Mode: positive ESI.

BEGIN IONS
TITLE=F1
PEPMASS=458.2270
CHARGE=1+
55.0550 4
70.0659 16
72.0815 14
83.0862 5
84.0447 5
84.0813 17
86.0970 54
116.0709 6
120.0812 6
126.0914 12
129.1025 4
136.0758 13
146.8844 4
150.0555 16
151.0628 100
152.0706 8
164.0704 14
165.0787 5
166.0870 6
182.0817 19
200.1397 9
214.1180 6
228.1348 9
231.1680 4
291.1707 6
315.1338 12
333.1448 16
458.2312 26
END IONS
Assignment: Fragments with one fitting formula: 166.0870 C9H12NO2+, 152.0706 C8H10NO2+, 136.0758 C8H10NO+, 126.0914 C7H12NO+, 120.0812 C8H10N+, 116.0709 C5H10NO2+, 86.0970 C5H12N+, 84.0813 C5H10N+, 83.0862 C6H11+, 72.0815 C4H10N+, 70.0659 C4H8N+. Possible markers: 86.0970 (leucine or isoleucine immonium), 84.0813 (lysine or pipecolate immonium), 70.0659 (proline immonium). It comes off at 2.7 min.

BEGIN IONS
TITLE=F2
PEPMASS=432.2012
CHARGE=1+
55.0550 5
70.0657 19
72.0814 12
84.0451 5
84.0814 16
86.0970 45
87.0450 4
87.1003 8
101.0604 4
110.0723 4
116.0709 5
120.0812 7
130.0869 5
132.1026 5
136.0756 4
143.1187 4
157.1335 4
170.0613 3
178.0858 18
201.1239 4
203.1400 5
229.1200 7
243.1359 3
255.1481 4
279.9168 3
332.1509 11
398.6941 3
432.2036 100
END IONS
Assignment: Fragments with one fitting formula: 143.1187 C7H15N2O+, 132.1026 C6H14NO2+, 130.0869 C6H12NO2+, 120.0812 C8H10N+, 116.0709 C5H10NO2+, 101.0604 C5H9O2+, 86.0970 C5H12N+, 84.0814 C5H10N+, 84.0451 C4H6NO+, 72.0814 C4H10N+, 70.0657 C4H8N+, 55.0550 C4H7+. Possible markers: 86.0970 (leucine or isoleucine immonium), 84.0814 (lysine or pipecolate immonium), 70.0657 (proline immonium). It comes off at 2.4 min.

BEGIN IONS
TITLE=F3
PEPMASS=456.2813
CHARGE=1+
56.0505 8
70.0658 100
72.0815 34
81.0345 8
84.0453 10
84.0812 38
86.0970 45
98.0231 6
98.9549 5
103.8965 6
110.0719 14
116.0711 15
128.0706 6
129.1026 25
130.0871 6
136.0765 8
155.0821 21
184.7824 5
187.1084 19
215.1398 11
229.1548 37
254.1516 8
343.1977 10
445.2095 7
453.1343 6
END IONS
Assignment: Tentative composition C21H38N5O6+. Estimated probability 0.67. It comes off at 2.4 min.
Annotated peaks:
56.0505 C3H6N+
70.0658 C4H8N+
72.0815 C4H10N+
81.0345 C5H5O+
84.0453 C4H6NO+
84.0812 C5H10N+
86.0970 C5H12N+
98.0231 C4H4NO2+
110.0719 C5H8N3+
116.0711 C5H10NO2+
128.0706 C6H10NO2+
129.1026 C6H13N2O+
130.0871 C6H12NO2+
136.0765 C8H10NO+
155.0821 C7H11N2O2+
187.1084 C8H15N2O3+
215.1398 C10H19N2O3+
229.1548 C11H21N2O3+
343.1977 C15H27N4O5+

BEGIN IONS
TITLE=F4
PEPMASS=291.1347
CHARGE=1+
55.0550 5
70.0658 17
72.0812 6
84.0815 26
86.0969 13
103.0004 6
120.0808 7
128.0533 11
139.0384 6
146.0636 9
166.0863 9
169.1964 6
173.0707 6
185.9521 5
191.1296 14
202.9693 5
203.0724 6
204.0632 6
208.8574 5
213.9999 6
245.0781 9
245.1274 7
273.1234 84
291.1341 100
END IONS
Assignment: Candidate ion formulas, none certain: C15H19N2O4+ (score 0.65, explains 54%). Top candidate: [M+H]+ of C15H18N2O4. Assuming C15H19N2O4+: fragment formulas: 273.1234 C15H17N2O3+, 173.0707 C10H9N2O+, 166.0863 C9H12NO2+, 139.0384 C7H7O3+, 120.0808 C8H10N+, 86.0969 C5H12N+, 84.0815 C5H10N+, 72.0812 C4H10N+, 70.0658 C4H8N+, 55.0550 C4H7+. It comes off at 2.4 min.

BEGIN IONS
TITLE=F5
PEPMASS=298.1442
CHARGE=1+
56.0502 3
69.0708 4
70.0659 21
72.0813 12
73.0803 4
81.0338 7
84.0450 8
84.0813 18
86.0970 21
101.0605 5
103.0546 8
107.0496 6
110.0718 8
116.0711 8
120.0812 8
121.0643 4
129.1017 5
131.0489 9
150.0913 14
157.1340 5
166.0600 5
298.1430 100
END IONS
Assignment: Candidate ion formulas, none certain: C18H20NO3+ (score 0.45, explains 74%). Fragments with one fitting formula: 157.1340 C8H17N2O+, 150.0913 C9H12NO+, 120.0812 C8H10N+, 116.0711 C5H10NO2+, 107.0496 C7H7O+, 103.0546 C8H7+, 101.0605 C5H9O2+, 86.0970 C5H12N+, 84.0813 C5H10N+, 84.0450 C4H6NO+, 81.0338 C5H5O+, 72.0813 C4H10N+, 70.0659 C4H8N+, 56.0502 C3H6N+. Possible markers: 120.0812 (phenylalanine immonium), 86.0970 (leucine or isoleucine immonium), 84.0813 (lysine or pipecolate immonium). It comes off at 2.4 min.

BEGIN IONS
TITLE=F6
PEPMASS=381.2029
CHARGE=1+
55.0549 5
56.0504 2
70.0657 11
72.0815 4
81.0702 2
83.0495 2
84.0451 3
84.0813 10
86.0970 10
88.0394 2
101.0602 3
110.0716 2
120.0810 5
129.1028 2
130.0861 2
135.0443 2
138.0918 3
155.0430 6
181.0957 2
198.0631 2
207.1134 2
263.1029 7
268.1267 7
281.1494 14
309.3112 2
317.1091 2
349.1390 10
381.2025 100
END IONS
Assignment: Fragments with one fitting formula: 138.0918 C8H12NO+, 129.1028 C6H13N2O+, 120.0810 C8H10N+, 110.0716 C5H8N3+, 101.0602 C5H9O2+, 88.0394 C3H6NO2+, 86.0970 C5H12N+, 84.0813 C5H10N+, 84.0451 C4H6NO+, 83.0495 C5H7O+, 81.0702 C6H9+, 72.0815 C4H10N+, 70.0657 C4H8N+, 55.0549 C4H7+. Possible markers: 120.0810 (phenylalanine immonium), 110.0716 (histidine immonium), 86.0970 (leucine or isoleucine immonium). It comes off at 2.4 min.

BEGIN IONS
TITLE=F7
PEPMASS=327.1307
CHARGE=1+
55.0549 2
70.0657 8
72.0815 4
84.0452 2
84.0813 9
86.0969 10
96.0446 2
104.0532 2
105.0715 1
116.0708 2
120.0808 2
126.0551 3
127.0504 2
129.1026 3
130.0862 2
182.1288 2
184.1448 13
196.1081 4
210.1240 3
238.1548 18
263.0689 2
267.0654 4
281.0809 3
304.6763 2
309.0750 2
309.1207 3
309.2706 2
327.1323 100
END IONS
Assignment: Losses from the precursor: H2O to 309.1207. Fragments with one fitting formula: 130.0862 C6H12NO2+, 129.1026 C6H13N2O+, 127.0504 C5H7N2O2+, 126.0551 C6H8NO2+, 120.0808 C8H10N+, 116.0708 C5H10NO2+, 96.0446 C5H6NO+, 86.0969 C5H12N+, 84.0813 C5H10N+, 84.0452 C4H6NO+, 72.0815 C4H10N+, 70.0657 C4H8N+, 55.0549 C4H7+. Possible markers: 86.0969 (leucine or isoleucine immonium), 84.0813 (lysine or pipecolate immonium), 70.0657 (proline immonium). It comes off at 2.5 min.

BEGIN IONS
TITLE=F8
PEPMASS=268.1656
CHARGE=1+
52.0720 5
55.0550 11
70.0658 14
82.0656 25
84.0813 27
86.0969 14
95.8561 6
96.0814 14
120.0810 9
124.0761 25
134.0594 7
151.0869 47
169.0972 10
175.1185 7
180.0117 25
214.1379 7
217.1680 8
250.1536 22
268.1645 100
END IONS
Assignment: Tentative composition C13H22N3O3+. Estimated probability 0.75. It comes off at 2.5 min.
Annotated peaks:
55.0550 C4H7+
70.0658 C4H8N+
82.0656 C5H8N+
84.0813 C5H10N+
86.0969 C5H12N+
96.0814 C6H10N+
120.0810 C8H10N+
124.0761 C7H10NO+
134.0594 C8H8NO+
151.0869 C8H11N2O+
169.0972 C8H13N2O2+
268.1645 precursor

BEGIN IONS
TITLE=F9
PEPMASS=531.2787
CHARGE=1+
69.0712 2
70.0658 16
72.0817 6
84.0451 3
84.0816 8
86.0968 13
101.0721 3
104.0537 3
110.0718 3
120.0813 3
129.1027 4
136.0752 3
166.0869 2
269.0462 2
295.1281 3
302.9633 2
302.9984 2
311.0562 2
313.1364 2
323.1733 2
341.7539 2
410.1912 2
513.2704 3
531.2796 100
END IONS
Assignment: Losses from the precursor: H2O to 513.2704. Fragments with one fitting formula: 166.0869 C9H12NO2+, 129.1027 C6H13N2O+, 120.0813 C8H10N+, 86.0968 C5H12N+, 84.0816 C5H10N+, 84.0451 C4H6NO+, 70.0658 C4H8N+. Possible markers: 120.0813 (phenylalanine immonium), 86.0968 (leucine or isoleucine immonium), 84.0816 (lysine or pipecolate immonium). It comes off at 2.6 min.

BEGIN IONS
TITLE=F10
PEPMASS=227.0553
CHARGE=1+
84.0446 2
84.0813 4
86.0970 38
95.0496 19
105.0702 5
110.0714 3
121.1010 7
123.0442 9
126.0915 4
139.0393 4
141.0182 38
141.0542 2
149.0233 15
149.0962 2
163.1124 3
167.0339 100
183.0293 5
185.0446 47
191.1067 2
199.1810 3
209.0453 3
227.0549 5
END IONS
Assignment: Losses from the precursor: C2H2O to 185.0446, C2H4O2 to 167.0339. Fragments with one fitting formula: 123.0442 C7H7O2+, 95.0496 C6H7O+. It comes off at 2.6 min.

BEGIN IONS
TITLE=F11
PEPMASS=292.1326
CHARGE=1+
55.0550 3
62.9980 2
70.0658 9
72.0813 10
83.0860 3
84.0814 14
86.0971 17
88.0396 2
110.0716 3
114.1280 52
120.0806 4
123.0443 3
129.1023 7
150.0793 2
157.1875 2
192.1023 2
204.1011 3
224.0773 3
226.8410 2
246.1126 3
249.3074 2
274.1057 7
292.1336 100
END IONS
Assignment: Candidate ion formulas, none certain: C19H18NO2+ (score 0.81, explains 62%); C11H22N3O4S+ (score 0.10, explains 74%). Top candidate: [M+H]+ of C19H17NO2. Assuming C19H18NO2+: main product ions: 192.1023 C11H14NO2+, 123.0443 C7H7O2+, 120.0806 C8H10N+, 88.0396 C3H6NO2+, 84.0814 C5H10N+, 83.0860 C6H11+, 72.0813 C4H10N+, 70.0658 C4H8N+, 55.0550 C4H7+. It comes off at 2.4 min.

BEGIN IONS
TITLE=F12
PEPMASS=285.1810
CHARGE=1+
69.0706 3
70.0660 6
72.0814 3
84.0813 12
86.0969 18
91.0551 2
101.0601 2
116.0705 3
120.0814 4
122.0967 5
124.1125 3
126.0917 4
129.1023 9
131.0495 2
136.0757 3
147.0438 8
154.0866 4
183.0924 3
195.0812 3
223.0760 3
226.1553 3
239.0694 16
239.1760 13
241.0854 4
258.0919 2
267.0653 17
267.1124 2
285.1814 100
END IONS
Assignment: Tentative composition C14H25N2O4+. This ion alone may not settle the call. Estimated probability 0.90. It comes off at 2.6 min.
Annotated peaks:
69.0706 C5H9+
70.0660 C4H8N+
72.0814 C4H10N+
84.0813 C5H10N+
86.0969 C5H12N+
91.0551 C7H7+
101.0601 C5H9O2+
116.0705 C5H10NO2+
120.0814 C8H10N+
122.0967 C8H12N+
124.1125 C8H14N+
126.0917 C7H12NO+
129.1023 C6H13N2O+
131.0495 C9H7O+
136.0757 C8H10NO+
147.0438 C9H7O2+
154.0866 C8H12NO2+
183.0924 C12H11N2+
239.1760 C13H23N2O2+
285.1814 precursor

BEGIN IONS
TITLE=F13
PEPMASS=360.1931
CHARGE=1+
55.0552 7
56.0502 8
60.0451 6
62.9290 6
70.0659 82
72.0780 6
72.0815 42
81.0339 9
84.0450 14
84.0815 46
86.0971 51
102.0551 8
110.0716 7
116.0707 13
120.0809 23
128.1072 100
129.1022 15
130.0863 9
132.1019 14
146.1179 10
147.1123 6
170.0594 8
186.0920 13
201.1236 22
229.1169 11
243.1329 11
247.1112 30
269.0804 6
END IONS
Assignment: Fragments with one fitting formula: 146.1179 C7H16NO2+, 132.1019 C6H14NO2+, 130.0863 C6H12NO2+, 129.1022 C6H13N2O+, 128.1072 C7H14NO+, 120.0809 C8H10N+, 116.0707 C5H10NO2+, 110.0716 C5H8N3+, 102.0551 C4H8NO2+, 86.0971 C5H12N+, 84.0815 C5H10N+, 84.0450 C4H6NO+, 81.0339 C5H5O+, 72.0815 C4H10N+, 70.0659 C4H8N+, 60.0451 C2H6NO+, 56.0502 C3H6N+. Possible markers: 120.0809 (phenylalanine immonium), 86.0971 (leucine or isoleucine immonium), 84.0815 (lysine or pipecolate immonium). It comes off at 2.3 min.

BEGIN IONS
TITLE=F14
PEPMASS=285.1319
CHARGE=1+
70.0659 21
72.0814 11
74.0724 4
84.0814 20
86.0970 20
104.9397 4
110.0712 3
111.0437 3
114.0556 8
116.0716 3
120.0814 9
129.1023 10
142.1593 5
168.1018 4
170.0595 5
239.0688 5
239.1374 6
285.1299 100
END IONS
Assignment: Fragments with one fitting formula: 129.1023 C6H13N2O+, 120.0814 C8H10N+, 114.0556 C5H8NO2+, 110.0712 C5H8N3+, 86.0970 C5H12N+, 84.0814 C5H10N+, 72.0814 C4H10N+, 70.0659 C4H8N+. Possible markers: 120.0814 (phenylalanine immonium), 110.0712 (histidine immonium), 86.0970 (leucine or isoleucine immonium). It comes off at 2.3 min.

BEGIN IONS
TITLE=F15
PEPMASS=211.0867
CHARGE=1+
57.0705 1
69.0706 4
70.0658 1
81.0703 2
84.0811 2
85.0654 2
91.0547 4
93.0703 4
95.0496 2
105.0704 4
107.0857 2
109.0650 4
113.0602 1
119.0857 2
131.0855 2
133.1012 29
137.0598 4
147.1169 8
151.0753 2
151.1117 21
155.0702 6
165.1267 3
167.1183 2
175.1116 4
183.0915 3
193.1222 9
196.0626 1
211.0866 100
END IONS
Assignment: Losses from the precursor: CO to 183.0915, HCl to 175.1116. Fragments with one fitting formula: 147.1169 C11H15+, 133.1012 C10H13+, 131.0855 C10H11+, 119.0857 C9H11+, 109.0650 C7H9O+, 107.0857 C8H11+, 93.0703 C7H9+, 91.0547 C7H7+, 85.0654 C5H9O+, 84.0811 C5H10N+, 81.0703 C6H9+, 70.0658 C4H8N+, 69.0706 C5H9+. It comes off at 2.5 min.

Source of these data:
Organism or sample type: Homo sapiens
MS platform: Q Exactive
Sample: time: visit T2; extract: methanol-water (1:1); material: feces; method: C18 reverse phase, ESI positive, Q Exactive; clinical group: rheumatoid arthritis; treatment: anti-inflammatory diet
Project: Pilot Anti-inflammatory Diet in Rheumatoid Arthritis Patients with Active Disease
Keywords: rheumatoid arthritis, diet
MassIVE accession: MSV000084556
